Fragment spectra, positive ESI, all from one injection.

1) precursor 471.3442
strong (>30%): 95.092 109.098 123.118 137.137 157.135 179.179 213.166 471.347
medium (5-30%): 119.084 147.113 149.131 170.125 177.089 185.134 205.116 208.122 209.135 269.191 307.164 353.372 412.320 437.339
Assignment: Tentative composition C30H47O4+. This scan alone may not settle the call. Much of the strong signal is not assigned to this ion. tR 5.5 min.

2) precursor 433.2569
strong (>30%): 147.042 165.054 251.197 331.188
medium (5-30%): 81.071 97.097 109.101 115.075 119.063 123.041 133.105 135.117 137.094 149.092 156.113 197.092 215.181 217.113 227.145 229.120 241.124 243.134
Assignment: Tentative composition C25H37O6+. This scan alone may not settle the call. Much of the strong signal is not assigned to this ion. tR 5.5 min.

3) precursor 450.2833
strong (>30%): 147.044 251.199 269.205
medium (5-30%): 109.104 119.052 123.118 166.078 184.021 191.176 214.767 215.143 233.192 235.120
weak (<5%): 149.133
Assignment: Tentative composition C25H40NO6+. tR 5.6 min.
Peak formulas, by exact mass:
- m/z 147.044 C9H7O2+
- m/z 149.133 C11H17+
- m/z 215.143 C15H19O+
- m/z 251.199 C16H27O2+ (loss of C9H13NO4)

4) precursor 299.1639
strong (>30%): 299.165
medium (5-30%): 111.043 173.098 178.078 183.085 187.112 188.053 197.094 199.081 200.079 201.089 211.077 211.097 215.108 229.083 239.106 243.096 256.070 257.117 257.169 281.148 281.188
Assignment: Ion formula C19H23O3+; adduct and structure open. tR 5.8 min.

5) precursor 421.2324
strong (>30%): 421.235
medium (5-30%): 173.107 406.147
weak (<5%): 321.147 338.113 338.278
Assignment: Ion formula C18H39NaO7P+; adduct and structure open. This scan alone may not settle the call. tR 6.1 min.

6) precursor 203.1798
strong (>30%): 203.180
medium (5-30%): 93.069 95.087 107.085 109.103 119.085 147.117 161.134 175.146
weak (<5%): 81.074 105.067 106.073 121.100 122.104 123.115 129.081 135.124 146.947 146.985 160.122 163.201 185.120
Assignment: Ion C15H23+, likely [M+H-H2O]+ of C15H24O; structure open. This scan alone may not settle the call. tR 6.2 min.
Peak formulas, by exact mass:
- m/z 93.069 C7H9+ (loss of C8H14)
- m/z 107.085 C8H11+ (loss of C7H12)
- m/z 119.085 C9H11+ (loss of C6H12)
- m/z 121.100 C9H13+ (loss of C6H10)
- m/z 123.115 C9H15+ (loss of C6H8)
- m/z 147.117 C11H15+ (loss of C4H8)
- m/z 161.134 C12H17+ (loss of C3H6)
- m/z 203.180 precursor

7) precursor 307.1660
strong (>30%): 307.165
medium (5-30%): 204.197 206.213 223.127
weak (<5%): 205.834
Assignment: Ion formula C19H24NaO2+; adduct and structure open. Another ion of the same compound would help confirm this. tR 6.7 min.

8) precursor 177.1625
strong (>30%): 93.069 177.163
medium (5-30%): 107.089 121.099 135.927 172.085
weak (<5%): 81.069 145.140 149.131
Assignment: Tentative composition C13H21+. tR 7.2 min.
Peak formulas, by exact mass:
- m/z 81.069 C6H9+ (loss of C7H12)
- m/z 93.069 C7H9+ (loss of C6H12)
- m/z 177.163 precursor

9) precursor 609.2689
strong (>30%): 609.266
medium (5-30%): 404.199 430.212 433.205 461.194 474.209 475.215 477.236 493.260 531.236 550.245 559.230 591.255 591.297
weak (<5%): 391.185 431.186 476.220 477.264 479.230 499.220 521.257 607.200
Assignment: Tentative composition C35H37N4O6+. Class: Tetrapyrroles and derivatives. tR 7.3 min.
Peak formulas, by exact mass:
- m/z 391.185 C20H27N2O6+
- m/z 430.212 C26H28N3O3+ (loss of C9H9NO3)
- m/z 474.209 C32H28NO3+ (loss of C3H9N3O3)
- m/z 477.236 C28H33N2O5+ (loss of C7H4N2O)
- m/z 499.220 C30H31N2O5+ (loss of C5H6N2O)
- m/z 521.257 C32H33N4O3+ (loss of C3H4O3)
- m/z 559.230 C34H31N4O4+ (loss of CH6O2)
- m/z 591.255 C35H35N4O5+ (loss of H2O)
- m/z 609.266 precursor

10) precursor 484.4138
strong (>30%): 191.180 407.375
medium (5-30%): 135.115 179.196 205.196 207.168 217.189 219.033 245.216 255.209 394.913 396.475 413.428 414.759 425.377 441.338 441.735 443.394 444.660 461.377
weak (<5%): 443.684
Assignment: Tentative composition C32H54NO2+. tR 7.4 min.

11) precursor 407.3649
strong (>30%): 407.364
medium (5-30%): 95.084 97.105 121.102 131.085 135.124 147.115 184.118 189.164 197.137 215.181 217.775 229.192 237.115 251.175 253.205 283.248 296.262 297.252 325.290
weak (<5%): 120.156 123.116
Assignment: Tentative composition C30H47+. Possibly formed in the source. tR 7.9 min.

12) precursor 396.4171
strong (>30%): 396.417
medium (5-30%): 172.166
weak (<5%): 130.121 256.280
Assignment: Tentative composition C26H54NO+. This scan alone may not settle the call. tR 9.3 min.

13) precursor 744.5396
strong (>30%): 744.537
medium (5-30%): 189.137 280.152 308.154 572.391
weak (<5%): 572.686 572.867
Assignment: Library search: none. Formula candidates: C44H74NO8+ (79% of fragment height). tR 9.3 min.

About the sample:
Sample origin: Rosmarinus officinalis
Mass spectrometer: Maxis II qTOF
Study design: 3D molecular cartography of a rosemary plant, mapping metabolite distribution across plant zones and organs (leaf, stem, flower). Samples were taken from numbered zones of one plant, with solvent blanks included.
Method: Maxis II qTOF
Material: leaf
Setting: plant zone 2
Title: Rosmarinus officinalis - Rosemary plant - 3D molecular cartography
